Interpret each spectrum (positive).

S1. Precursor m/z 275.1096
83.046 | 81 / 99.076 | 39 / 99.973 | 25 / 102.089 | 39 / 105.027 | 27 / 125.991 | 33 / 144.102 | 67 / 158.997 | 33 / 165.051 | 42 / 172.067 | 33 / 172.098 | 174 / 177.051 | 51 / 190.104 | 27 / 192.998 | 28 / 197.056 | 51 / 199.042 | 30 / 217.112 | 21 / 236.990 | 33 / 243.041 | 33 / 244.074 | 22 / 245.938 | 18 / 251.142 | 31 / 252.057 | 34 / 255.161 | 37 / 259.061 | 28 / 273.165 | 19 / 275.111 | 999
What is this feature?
Precursor loses C6H8O6 to 99.076. Elutes at 82 s.

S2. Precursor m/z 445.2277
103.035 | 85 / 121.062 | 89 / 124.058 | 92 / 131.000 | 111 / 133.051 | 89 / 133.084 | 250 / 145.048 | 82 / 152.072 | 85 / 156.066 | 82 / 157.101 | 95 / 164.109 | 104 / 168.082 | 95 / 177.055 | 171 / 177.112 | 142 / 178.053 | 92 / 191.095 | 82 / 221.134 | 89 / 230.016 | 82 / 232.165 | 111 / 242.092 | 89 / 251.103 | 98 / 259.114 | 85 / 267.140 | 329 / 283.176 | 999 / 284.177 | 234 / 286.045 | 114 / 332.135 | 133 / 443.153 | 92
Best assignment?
Ion formula probably C18H37O12+. This ion alone may not settle the call. Elutes at 86 s.

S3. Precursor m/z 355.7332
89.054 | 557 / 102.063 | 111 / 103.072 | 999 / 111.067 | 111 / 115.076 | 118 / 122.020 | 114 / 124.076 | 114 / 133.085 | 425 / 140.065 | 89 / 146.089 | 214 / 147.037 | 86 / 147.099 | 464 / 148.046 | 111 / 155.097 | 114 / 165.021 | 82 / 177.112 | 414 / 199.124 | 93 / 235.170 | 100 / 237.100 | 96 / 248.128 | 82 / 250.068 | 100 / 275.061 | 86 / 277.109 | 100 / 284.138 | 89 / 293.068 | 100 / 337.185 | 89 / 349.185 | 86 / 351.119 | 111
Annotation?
Low-mass fragments fit 133.085 C6H13O3+, 124.076 C7H10NO+. Possible markers: 133.085 (polyethylene glycol unit). Elutes at 189 s.

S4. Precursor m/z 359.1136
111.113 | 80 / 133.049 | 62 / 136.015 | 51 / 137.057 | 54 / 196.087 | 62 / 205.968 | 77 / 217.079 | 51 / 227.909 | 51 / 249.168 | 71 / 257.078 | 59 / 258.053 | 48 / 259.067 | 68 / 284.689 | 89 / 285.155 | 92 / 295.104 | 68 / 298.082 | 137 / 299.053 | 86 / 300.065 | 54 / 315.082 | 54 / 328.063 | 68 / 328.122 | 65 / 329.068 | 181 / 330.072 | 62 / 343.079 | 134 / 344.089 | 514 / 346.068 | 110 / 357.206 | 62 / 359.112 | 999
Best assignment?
Likely formula C19H18O7 ([M+H]+, ion C19H19O7+). Elutes at 214 s.

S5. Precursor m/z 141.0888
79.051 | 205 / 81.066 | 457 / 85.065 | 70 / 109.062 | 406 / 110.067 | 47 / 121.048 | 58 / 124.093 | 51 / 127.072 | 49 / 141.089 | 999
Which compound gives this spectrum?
Precursor loses CH4O to 109.062, C2H4O2 to 81.066. Low-mass fragments fit 85.065 C5H9O+. Ranked ion formulas (unconfirmed): C6H14NaO2+ (score 0.12, explains 77%). Elutes at 273 s.

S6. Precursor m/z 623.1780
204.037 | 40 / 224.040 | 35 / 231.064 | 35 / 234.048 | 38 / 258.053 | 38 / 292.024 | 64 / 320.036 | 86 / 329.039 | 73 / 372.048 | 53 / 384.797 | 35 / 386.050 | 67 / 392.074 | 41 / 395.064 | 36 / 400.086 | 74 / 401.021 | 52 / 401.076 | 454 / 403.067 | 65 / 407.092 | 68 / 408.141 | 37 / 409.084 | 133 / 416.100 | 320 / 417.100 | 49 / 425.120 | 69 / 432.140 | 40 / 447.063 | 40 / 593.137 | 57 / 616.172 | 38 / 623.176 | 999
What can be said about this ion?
Ranked ion formulas (unconfirmed): C24H35N2O15S+ (score 0.17, explains 97%). Elutes at 315 s.

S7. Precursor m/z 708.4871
87.039 | 30 / 89.055 | 75 / 119.047 | 16 / 121.060 | 40 / 131.066 | 11 / 133.081 | 98 / 134.086 | 11 / 135.077 | 13 / 147.078 | 35 / 149.094 | 20 / 163.109 | 12 / 165.088 | 60 / 177.111 | 50 (C8H17O4+) / 209.116 | 21 (C12H17O3+) / 233.190 | 157 (C16H25O+) / 234.193 | 30 / 243.119 | 14 / 259.213 | 13 / 277.215 | 143 (C18H29O2+) / 278.220 | 24 / 321.241 | 15 (C20H33O3+) / 463.252 | 14 (C22H39O10+) / 579.353 | 16 / 641.363 | 11 / 691.459 | 139 (C36H67O12+) / 692.465 | 58 / 693.472 | 12 / 708.486 | 999 (C36H70NO12+ (precursor))
Identity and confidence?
Ion formula probably C36H70NO12+. A better scan would help confirm this. Confidence 0.71. Elutes at 821 s.

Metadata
Species: Citrus sinensis
Instrument: maXis 4G
This injection: extract: ethanol (100%); material: leaf
Project: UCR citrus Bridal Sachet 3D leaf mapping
